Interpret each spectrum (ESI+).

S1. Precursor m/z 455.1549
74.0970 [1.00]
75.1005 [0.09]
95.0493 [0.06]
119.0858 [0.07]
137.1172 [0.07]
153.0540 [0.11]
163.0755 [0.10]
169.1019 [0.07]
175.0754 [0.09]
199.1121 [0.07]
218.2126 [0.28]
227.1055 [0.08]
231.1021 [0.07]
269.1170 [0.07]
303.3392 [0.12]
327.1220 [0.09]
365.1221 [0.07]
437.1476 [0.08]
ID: Fragments with one fitting formula: 169.1019 C13H13+, 119.0858 C9H11+, 95.0493 C6H7O+, 74.0970 C4H12N+. Retention 203 s.

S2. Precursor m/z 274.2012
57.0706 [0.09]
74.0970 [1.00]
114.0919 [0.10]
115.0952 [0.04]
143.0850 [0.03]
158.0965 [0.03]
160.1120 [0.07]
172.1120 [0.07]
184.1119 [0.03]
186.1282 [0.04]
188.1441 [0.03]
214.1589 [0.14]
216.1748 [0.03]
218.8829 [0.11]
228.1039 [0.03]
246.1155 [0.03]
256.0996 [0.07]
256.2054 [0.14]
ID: Composition C14H28NO4+; not identified further. A better scan would help confirm this. Retention 215 s.
Peak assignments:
  57.0706 C4H9+
  74.0970 C4H12N+
  114.0919 C6H12NO+
  160.1120 C11H14N+
  172.1120 C12H14N+
  186.1282 C13H16N+

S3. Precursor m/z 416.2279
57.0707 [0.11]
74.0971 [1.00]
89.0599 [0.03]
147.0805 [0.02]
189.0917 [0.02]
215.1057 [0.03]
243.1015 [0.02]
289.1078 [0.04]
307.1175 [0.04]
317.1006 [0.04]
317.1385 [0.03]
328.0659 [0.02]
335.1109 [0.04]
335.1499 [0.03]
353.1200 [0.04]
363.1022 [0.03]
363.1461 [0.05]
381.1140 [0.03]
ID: Best ion formula, uncertain: C20H34NO8+. This ion alone may not settle the call. Retention 212 s.
Peak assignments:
  57.0707 C4H9+
  74.0971 C4H12N+

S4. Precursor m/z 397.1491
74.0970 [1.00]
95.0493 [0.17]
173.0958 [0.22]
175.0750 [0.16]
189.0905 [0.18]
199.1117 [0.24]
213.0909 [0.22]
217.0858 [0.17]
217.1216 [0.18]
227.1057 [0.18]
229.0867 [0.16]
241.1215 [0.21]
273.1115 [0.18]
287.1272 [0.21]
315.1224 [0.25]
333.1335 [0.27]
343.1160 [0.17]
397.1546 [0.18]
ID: C19H25O9+; most likely C19H24O9 as [M+H]+. No structure assigned. Retention 214 s.
Peak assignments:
  95.0493 C6H7O+
  173.0958 C12H13O+
  175.0750 C11H11O2+
  189.0905 C12H13O2+
  199.1117 C14H15O+
  213.0909 C14H13O2+
  217.0858 C13H13O3+
  229.0867 C14H13O3+
  315.1224 C18H19O5+
  333.1335 C18H21O6+
  397.1546 C19H25O9+ precursor

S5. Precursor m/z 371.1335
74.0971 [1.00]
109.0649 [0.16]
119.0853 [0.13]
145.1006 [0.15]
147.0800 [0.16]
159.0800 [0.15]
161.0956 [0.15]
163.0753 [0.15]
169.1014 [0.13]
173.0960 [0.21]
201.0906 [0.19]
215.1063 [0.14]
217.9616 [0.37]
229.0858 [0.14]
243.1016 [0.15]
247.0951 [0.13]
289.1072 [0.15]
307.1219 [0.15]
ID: C17H23O9+; most likely C17H22O9 as [M+H]+. No structure assigned. Retention 210 s.
Peak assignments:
  109.0649 C7H9O+
  119.0853 C9H11+
  145.1006 C11H13+
  147.0800 C10H11O+
  159.0800 C11H11O+
  161.0956 C11H13O+
  163.0753 C10H11O2+
  169.1014 C13H13+
  173.0960 C12H13O+
  201.0906 C13H13O2+
  215.1063 C14H15O2+
  229.0858 C14H13O3+
  243.1016 C15H15O3+
  289.1072 C16H17O5+

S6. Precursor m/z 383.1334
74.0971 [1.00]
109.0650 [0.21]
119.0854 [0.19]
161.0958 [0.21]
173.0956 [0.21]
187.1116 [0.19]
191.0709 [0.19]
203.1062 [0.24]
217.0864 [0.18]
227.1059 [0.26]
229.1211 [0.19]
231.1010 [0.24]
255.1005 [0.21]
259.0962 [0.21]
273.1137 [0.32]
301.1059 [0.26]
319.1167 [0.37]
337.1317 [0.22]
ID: C18H23O9+; most likely C18H22O9 as [M+H]+. No structure assigned. Retention 214 s.
Peak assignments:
  109.0650 C7H9O+
  119.0854 C9H11+
  161.0958 C11H13O+
  173.0956 C12H13O+
  187.1116 C13H15O+
  191.0709 C11H11O3+
  203.1062 C13H15O2+
  217.0864 C13H13O3+
  259.0962 C15H15O4+
  273.1137 C16H17O4+

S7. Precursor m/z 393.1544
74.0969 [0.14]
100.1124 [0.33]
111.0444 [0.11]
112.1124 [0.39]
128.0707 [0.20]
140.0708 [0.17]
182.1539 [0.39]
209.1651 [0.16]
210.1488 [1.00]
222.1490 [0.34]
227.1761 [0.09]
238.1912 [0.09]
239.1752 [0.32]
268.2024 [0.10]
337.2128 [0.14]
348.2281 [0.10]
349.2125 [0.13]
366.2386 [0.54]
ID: Composition C20H25O8+; not identified further. A better scan would help confirm this. Much of the strong signal is not assigned to this ion. Retention 214 s.

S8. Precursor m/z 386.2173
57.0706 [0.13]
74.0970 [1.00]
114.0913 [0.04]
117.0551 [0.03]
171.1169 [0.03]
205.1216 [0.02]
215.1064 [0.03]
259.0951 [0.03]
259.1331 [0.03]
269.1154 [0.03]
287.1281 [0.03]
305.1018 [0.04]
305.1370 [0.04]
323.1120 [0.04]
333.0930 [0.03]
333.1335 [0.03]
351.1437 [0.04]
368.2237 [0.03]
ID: Best ion formula, uncertain: C19H32NO7+. A better scan would help confirm this. Retention 206 s.
Peak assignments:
  57.0706 C4H9+

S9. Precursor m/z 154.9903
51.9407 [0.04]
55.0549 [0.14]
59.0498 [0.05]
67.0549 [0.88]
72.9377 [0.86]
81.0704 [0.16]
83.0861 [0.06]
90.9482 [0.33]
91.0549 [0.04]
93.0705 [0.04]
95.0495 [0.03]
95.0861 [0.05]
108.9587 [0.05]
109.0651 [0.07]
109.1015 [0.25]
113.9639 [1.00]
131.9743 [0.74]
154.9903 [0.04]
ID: Probably not a sample metabolite as such: iron adduct ion, FeC4H7N2O+. Retention 205 s.

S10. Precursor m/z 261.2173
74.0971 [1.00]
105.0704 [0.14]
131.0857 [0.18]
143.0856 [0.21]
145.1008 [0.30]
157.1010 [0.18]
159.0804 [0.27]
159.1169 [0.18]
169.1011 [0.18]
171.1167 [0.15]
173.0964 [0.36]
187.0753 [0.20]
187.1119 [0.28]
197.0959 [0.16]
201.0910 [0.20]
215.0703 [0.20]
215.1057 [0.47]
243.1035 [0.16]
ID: Unassigned. Retention 202 s.

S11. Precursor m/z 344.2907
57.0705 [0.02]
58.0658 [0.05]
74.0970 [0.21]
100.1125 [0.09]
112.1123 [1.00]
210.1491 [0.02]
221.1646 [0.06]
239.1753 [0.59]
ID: Best ion formula, uncertain: C18H38N3O3+. This ion alone may not settle the call. Retention 215 s.
Peak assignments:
  58.0658 C3H8N+
  74.0970 C4H12N+
  100.1125 C6H14N+
  112.1123 C7H14N+

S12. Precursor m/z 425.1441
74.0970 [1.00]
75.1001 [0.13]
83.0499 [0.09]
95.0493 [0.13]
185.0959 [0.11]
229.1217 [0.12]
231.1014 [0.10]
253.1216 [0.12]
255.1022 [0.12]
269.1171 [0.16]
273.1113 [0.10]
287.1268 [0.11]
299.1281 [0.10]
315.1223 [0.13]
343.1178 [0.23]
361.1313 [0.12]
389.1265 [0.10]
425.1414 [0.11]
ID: Best ion formula, uncertain: C20H25O10+. Retention 204 s.

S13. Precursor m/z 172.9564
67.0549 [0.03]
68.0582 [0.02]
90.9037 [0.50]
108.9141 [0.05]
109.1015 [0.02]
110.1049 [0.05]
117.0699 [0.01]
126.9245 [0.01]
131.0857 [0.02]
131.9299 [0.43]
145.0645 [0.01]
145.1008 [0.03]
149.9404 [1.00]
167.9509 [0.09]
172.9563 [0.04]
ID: Reads as inorganic or metal-containing ion. Retention 210 s.

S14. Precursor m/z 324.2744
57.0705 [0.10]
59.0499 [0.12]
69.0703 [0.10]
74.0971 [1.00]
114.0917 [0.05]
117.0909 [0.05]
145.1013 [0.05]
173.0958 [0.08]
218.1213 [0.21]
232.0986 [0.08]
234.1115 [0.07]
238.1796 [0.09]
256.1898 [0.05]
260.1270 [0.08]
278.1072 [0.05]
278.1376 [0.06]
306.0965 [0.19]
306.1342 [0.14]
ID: Best ion formula, uncertain: C16H38NO5+. Retention 218 s.
Peak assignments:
  57.0705 C4H9+
  59.0499 C3H7O+
  69.0703 C5H9+
  117.0909 C6H13O2+
  145.1013 C11H13+

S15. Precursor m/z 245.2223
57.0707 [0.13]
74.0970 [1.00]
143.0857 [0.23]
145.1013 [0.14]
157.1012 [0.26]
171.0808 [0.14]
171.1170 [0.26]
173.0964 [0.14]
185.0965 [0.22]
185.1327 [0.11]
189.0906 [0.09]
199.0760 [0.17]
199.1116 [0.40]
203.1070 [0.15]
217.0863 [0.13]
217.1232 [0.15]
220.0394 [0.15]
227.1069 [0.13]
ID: Best ion formula, uncertain: C13H29N2O2+. A better scan would help confirm this. Much of the strong signal is not assigned to this ion. Retention 207 s.

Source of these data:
Source given for the study: environmental samples
Instrument: Q Exactive
Material: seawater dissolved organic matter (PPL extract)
Setting: shipboard incubation experiment
Method: LC-MS/MS positive mode, Q Exactive
Dataset: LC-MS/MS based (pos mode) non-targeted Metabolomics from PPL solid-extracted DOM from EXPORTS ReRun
